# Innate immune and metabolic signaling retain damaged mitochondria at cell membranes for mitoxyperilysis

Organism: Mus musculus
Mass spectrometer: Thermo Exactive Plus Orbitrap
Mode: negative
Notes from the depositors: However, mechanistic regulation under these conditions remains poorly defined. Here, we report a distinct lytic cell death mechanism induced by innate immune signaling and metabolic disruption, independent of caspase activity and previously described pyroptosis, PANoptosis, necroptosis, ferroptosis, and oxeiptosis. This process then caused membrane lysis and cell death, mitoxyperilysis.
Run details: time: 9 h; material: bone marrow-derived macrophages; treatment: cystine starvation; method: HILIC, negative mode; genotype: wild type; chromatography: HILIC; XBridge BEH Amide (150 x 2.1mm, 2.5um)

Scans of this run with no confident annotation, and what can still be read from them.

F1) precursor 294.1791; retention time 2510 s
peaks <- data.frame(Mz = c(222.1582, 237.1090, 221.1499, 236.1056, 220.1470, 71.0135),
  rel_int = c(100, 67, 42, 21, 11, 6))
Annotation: Composition C17H25O4-; not identified further. What was isolated is the M+1 isotope of that ion.

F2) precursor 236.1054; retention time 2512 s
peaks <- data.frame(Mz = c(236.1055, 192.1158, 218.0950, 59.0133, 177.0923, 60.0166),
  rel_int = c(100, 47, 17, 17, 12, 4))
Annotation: Precursor loses H2O to 218.0950, CO2 to 192.1158. By mass alone: 59.0133 C2H3O2-. Ranked ion formulas (unconfirmed): C10H19ClNO3-, score 0.13.

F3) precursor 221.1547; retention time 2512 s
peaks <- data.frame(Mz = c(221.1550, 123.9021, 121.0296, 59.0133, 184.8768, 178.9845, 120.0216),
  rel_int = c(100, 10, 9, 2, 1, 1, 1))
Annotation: Composition C14H21O2-; not identified further. May be an in-source fragment. Confidence 0.94.
Assigned peaks: 221.1550 = precursor; 121.0296 = C7H5O2- (loss of C7H16); 59.0133 = C2H3O2- (loss of C12H18)
